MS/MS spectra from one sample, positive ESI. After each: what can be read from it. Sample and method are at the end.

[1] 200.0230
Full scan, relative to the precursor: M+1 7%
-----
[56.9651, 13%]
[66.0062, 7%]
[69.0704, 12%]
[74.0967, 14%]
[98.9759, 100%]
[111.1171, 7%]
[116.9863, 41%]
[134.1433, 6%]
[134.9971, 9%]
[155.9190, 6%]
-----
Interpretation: Reads as inorganic or metal-containing ion. tR 17.1 min. Energy setting: 35.

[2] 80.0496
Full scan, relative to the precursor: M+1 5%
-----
[52.0400, 1%]
[53.0389, 8%] [C4H5+ (HCN lost)]
[60.0118, 1%]
[63.9980, 3%]
[80.0499, 100%] [C5H6N+ precursor]
-----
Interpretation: Composition C5H6N+; not identified further. A better scan would help confirm this. tR 17.0 min. Energy setting: 35.

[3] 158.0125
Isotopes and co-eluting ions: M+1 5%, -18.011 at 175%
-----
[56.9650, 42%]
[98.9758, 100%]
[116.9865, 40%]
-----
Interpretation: Reads as calcium adduct ion (CaC4H8NO3+). tR 17.1 min. Energy setting: 35.

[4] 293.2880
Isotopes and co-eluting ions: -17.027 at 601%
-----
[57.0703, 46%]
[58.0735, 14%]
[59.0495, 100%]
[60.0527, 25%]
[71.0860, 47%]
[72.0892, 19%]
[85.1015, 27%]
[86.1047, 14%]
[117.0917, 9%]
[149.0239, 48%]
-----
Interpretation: Likely formula C16H34O3 ([M+NH4]+, ion C16H38NO3+). What was isolated is the M+1 isotope of that ion. tR 17.1 min. Energy setting: 35.

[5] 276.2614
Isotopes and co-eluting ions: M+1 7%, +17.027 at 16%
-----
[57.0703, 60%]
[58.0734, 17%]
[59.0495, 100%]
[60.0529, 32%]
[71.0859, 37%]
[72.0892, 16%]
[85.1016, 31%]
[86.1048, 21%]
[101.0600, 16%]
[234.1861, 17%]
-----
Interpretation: Likely formula C16H34O3 ([M+H]+, ion C16H35O3+). What was isolated is the M+1 isotope of that ion. tR 17.1 min. Energy setting: 35.

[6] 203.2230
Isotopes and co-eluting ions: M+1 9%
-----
[57.9816, 12%]
[58.0654, 19%] [C3H8N+]
[84.0812, 58%] [C5H10N+]
[112.1125, 100%]
[129.1392, 77%] [C7H17N2+ (*CCCCNCCCN)]
[139.9950, 11%]
-----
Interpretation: Best structure, with high confidence: Spermine, NCCCNCCCCNCCCN (C10H26N4, [M+H]+). tR 17.1 min. Energy setting: 35.
Ranked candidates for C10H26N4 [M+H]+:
  0.92 Spermine, NCCCNCCCCNCCCN
  0.08 other

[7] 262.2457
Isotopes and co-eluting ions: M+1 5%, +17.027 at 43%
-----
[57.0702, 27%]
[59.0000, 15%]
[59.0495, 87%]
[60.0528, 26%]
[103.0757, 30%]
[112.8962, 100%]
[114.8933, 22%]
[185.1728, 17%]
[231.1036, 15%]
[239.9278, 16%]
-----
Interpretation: Composition C15H33O3+; not identified further. What was isolated is the M+1 isotope of that ion. tR 17.1 min. Energy setting: 35.

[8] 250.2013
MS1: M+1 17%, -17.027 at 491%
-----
[57.0338, 100%] [C3H5O+]
[59.0495, 37%] [C3H7O+]
[81.0702, 8%] [C6H9+]
[87.9143, 7%]
[99.0807, 9%] [C6H11O+]
[146.0604, 7%]
[157.1228, 17%] [C9H17O2+ (C3H11NO2 lost)]
[176.8757, 29%]
-----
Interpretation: Best ion formula, uncertain: C12H28NO4+. tR 17.1 min. Energy setting: 35.
Ranked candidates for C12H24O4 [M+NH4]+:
  0.31 C=CCOCC(C)OCC(C)OCC(C)O
  0.05 2-[2-(2-prop-2-enoxypropoxy)propoxy]propan-1-ol, C=CCOC(C)COC(C)COC(C)CO
  0.64 other

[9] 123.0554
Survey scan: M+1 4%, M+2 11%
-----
[54.0068, 12%]
[55.0410, 13%]
[80.0499, 88%] [C5H6N+ (HNCO lost)]
[96.0448, 15%] [C5H6NO+ (HCN lost)]
[120.0244, 13%]
[123.0560, 100%] [C6H7N2O+ precursor]
-----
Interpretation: [M+H]+ of C6H6N2O; a weak lead is Isonicotinamide, NC(=O)c1ccncc1 or something close to it. tR 17.1 min. Energy setting: 35.
Ranked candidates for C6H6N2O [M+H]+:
  0.30 Nicotinamide, NC(=O)c1cccnc1
  0.30 Isonicotinamide, NC(=O)c1ccncc1
  0.40 other

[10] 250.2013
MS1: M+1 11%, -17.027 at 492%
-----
[51.9335, 7%]
[57.0339, 100%] [C3H5O+]
[59.0495, 45%] [C3H7O+]
[66.0915, 8%]
[115.0759, 10%] [C6H11O2+]
[121.1302, 7%]
[157.1230, 10%] [C9H17O2+ (C3H11NO2 lost)]
[176.8758, 19%]
[187.9053, 8%]
[233.1763, 8%] [C12H25O4+ (NH3 lost)]
-----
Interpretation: Best ion formula, uncertain: C12H28NO4+. tR 17.0 min. Energy setting: 35.
Ranked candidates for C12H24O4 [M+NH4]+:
  0.31 C=CCOCC(C)OCC(C)OCC(C)O
  0.05 2-[2-(2-prop-2-enoxypropoxy)propoxy]propan-1-ol, C=CCOC(C)COC(C)COC(C)CO
  0.64 other

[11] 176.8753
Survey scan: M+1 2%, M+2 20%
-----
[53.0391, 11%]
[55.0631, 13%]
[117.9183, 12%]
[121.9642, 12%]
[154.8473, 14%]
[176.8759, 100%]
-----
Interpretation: Reads as inorganic or metal-containing ion. tR 17.0 min. Energy setting: 35.

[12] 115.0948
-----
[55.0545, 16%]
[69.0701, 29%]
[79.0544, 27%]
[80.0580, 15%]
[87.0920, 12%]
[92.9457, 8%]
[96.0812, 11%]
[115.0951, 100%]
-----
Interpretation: Tentatively Caprolactam, OC1=NCCCCC1 (C6H11NO, [M+H]+). What was isolated is the M+1 isotope of that ion. The spectrum may be mixed. tR 17.1 min. Energy setting: 35.

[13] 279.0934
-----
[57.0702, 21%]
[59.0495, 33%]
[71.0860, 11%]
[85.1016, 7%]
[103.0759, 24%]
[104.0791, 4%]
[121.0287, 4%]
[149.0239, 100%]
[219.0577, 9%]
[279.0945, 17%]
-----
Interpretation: Best ion formula, uncertain: C18H16OP+. Some main peaks are unassigned, so the spectrum may be mixed. The spectrum may be mixed. tR 17.0 min. Energy setting: 35.

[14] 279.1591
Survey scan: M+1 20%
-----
[57.0703, 19%] [C4H9+]
[59.0495, 25%] [C3H7O+]
[71.0858, 6%] [C5H11+]
[85.1015, 5%] [C6H13+]
[103.0759, 15%] [C5H11O2+]
[104.0791, 4%]
[121.0288, 4%]
[149.0239, 100%] [C8H5O3+]
[201.0472, 6%]
[219.0581, 9%]
-----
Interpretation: Likely formula C16H22O4 ([M+H]+, ion C16H23O4+). Class: Benzene and substituted derivatives. tR 17.0 min. Energy setting: 35.
Ranked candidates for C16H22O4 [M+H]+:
  0.30 Dibutyl phthalate, CCCCOC(=O)c1ccccc1C(=O)OCCCC
  0.10 Octyl hydrogen phthalate, CCCCCCCCOC(=O)c1ccccc1C(=O)O
  0.08 Diisobutyl phthalate, CC(C)COC(=O)c1ccccc1C(=O)OCC(C)C
  0.03 Butyl isobutyl phthalate, CCCCOC(=O)c1ccccc1C(=O)OCC(C)C
  0.49 other

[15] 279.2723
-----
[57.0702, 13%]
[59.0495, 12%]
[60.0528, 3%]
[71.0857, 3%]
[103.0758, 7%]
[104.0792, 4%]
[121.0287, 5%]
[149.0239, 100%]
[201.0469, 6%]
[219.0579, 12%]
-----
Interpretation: Composition C15H36NO3+; not identified further. What was isolated is the M+1 isotope of that ion. The spectrum may be mixed. tR 17.1 min. Energy setting: 35.

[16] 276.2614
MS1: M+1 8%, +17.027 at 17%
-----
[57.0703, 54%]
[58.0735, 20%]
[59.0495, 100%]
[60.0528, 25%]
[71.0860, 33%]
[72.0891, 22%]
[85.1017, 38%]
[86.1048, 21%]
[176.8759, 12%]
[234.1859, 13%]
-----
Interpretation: Likely formula C16H34O3 ([M+H]+, ion C16H35O3+). What was isolated is the M+1 isotope of that ion. tR 17.0 min. Energy setting: 35.

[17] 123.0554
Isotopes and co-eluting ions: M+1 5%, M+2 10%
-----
[80.0499, 83%] [C5H6N+ (HNCO lost)]
[86.8815, 13%]
[96.0447, 20%] [C5H6NO+ (HCN lost)]
[99.9145, 14%]
[123.0560, 100%] [C6H7N2O+ precursor]
-----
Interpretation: [M+H]+ of C6H6N2O; a weak lead is Isonicotinamide, NC(=O)c1ccncc1 or something close to it. tR 17.0 min. Energy setting: 35.
Ranked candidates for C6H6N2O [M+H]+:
  0.30 Nicotinamide, NC(=O)c1cccnc1
  0.30 Isonicotinamide, NC(=O)c1ccncc1
  0.40 other

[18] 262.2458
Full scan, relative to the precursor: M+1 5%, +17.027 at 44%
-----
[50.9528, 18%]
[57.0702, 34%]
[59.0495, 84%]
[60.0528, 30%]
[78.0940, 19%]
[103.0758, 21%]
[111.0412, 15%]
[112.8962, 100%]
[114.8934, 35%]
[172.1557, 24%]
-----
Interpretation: Composition C15H33O3+; not identified further. What was isolated is the M+1 isotope of that ion. tR 17.0 min. Energy setting: 35.

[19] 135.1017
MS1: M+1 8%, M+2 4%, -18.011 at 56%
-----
[51.0231, 35%] [C4H3+ (C2H12O3 lost)]
[54.9051, 35%]
[59.0495, 100%] [C3H7O+ (C3H8O2 lost)]
[108.9046, 36%]
[129.0918, 39%]
-----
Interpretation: Likely formula C6H14O3 ([M+H]+, ion C6H15O3+). tR 17.0 min. Energy setting: 35.
Ranked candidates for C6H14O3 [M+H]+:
  0.38 1,2,6-Hexanetriol, OCCCCC(O)CO
  0.11 Diglyme, COCCOCCOC
  0.08 poly(propylene glycol) macromolecule, CC(O)COC(C)CO
  0.43 other

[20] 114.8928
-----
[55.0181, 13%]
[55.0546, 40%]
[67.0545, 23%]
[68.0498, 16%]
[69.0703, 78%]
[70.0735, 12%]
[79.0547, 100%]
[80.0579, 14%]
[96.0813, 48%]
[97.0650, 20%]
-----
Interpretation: No confident match or formula. The spectrum may be mixed. tR 17.0 min. Energy setting: 35.

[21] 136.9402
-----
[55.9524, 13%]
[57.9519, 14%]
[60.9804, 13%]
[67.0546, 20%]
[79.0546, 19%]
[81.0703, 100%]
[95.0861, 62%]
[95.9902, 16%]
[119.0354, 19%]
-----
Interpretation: Unknown. The spectrum may be mixed. tR 17.0 min. Energy setting: 35.

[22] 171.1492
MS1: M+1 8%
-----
[55.0545, 30%] [C4H7+]
[72.0448, 100%] [C3H6NO+ (C6H13N lost)]
[73.0428, 21%]
[83.0859, 27%] [C6H11+ (C3H8N2O lost)]
[89.0713, 56%] [C3H9N2O+ (C6H10 lost)]
[94.9300, 25%]
[112.8962, 31%]
[117.0836, 19%]
[120.1269, 17%]
[171.1495, 60%] [C9H19N2O+ precursor]
-----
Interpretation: Tentatively 3-Cyclohexyl-1,1-dimethylurea, CN(C)C(=O)NC1CCCCC1 (C9H18N2O, [M+H]+). tR 17.1 min. Energy setting: 35.
Ranked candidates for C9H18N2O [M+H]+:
  0.60 3-Cyclohexyl-1,1-dimethylurea, CN(C)C(=O)NC1CCCCC1
  0.05 N,N,4,4,6-pentamethyl-5,6-dihydro-1,3-oxazin-2-amine, CC1CC(C)(C)N=C(N(C)C)O1
  0.35 other

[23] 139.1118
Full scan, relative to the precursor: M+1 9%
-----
[55.0053, 6%]
[69.0339, 100%] [C4H5O+ (C5H10 lost)]
[83.0494, 12%] [C5H7O+ (C4H8 lost)]
[94.9300, 11%]
[97.0652, 9%] [C6H9O+ (C3H6 lost)]
[139.1124, 77%] [C9H15O+ precursor]
-----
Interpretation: [M+H]+ of C9H14O; a weak lead is Isophorone, CC1=CC(=O)CC(C)(C)C1 or something close to it. tR 17.1 min. Energy setting: 35.
Ranked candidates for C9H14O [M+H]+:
  0.31 Isophorone, CC1=CC(=O)CC(C)(C)C1
  0.14 2-pentylfuran, CCCCCc1ccco1
  0.03 nona-1,3-dien-1-one, CCCCCC=CC=C=O
  0.52 other

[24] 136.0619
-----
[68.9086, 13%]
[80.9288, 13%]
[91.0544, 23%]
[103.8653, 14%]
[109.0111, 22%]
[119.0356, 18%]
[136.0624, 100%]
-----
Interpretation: Composition C5H6N5+; not identified further. The spectrum may be mixed. tR 17.0 min. Energy setting: 35.

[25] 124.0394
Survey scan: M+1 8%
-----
[69.0660, 11%]
[78.0342, 14%] [C5H4N+ (CH2O2 lost)]
[80.0500, 52%] [C5H6N+ (CO2 lost)]
[90.9754, 11%]
[96.0449, 49%] [C5H6NO+ (CO lost)]
[124.0399, 100%] [C6H6NO2+ precursor]
-----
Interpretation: Tentatively nicotinic acid, O=C(O)c1cccnc1 (C6H5NO2, [M+H]+). Class: Pyridines and derivatives. tR 17.0 min. Energy setting: 35.
Ranked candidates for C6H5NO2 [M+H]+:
  0.51 nicotinic acid, O=C(O)c1cccnc1
  0.13 Isonicotinic acid, O=C(O)c1ccncc1
  0.36 other

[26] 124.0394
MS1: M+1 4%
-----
[53.0389, 9%] [C4H5+ (C2HNO2 lost)]
[80.0498, 28%] [C5H6N+ (CO2 lost)]
[96.0447, 21%] [C5H6NO+ (CO lost)]
[124.0398, 100%] [C6H6NO2+ precursor]
-----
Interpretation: Likely formula C6H5NO2 ([M+H]+, ion C6H6NO2+). tR 17.1 min. Energy setting: 35.
Ranked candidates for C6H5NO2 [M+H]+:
  0.48 nicotinic acid, O=C(O)c1cccnc1
  0.19 Isonicotinic acid, O=C(O)c1ccncc1
  0.05 4-ethynyl-3-methyl-1,3-oxazol-2-one, C#Cc1coc(=O)n1C
  0.28 other

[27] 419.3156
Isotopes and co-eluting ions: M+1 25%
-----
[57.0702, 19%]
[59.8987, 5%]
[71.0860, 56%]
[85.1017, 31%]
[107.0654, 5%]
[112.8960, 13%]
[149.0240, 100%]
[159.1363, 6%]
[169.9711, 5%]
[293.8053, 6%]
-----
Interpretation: Candidate ion formulas, none certain: C26H43O4+ (score 0.85, explains 65%). Top candidate: [M+H]+ of C26H42O4. Assuming C26H43O4+: peaks explained: 149.0240 C8H5O3+, 85.1017 C6H13+, 71.0860 C5H11+, 57.0702 C4H9+. tR 17.0 min. Energy setting: 35.

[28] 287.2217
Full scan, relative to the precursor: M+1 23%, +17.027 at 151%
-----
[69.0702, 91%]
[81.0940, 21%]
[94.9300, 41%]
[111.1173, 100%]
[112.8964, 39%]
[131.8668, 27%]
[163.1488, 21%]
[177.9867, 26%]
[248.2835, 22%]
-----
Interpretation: [M+H]+ of C16H30O4, probably 2,2,4-Trimethyl-1,3-pentadienol diisobutyrate, CC(C)C(=O)OCC(C)(C)C(OC(=O)C(C)C)C(C)C. Some main peaks are unassigned, so the spectrum may be mixed. tR 17.1 min. Energy setting: 35.

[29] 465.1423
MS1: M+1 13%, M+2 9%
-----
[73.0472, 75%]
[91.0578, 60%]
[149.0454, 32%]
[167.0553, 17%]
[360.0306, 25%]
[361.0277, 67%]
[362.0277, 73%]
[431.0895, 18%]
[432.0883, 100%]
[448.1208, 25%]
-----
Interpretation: Reads as metal adduct ion. tR 17.1 min. Energy setting: 35.

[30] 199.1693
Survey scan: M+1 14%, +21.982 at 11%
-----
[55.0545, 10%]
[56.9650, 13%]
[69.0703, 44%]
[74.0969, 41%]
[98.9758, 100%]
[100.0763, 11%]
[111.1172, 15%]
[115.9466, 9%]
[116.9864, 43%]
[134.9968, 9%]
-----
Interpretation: Best ion formula, uncertain: C12H23O2+. Some main peaks are unassigned, so the spectrum may be mixed. tR 17.1 min. Energy setting: 35.

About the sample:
Organism or sample type: Vibrio cholerae
MS platform: Thermo Fusion Orbitrap
Run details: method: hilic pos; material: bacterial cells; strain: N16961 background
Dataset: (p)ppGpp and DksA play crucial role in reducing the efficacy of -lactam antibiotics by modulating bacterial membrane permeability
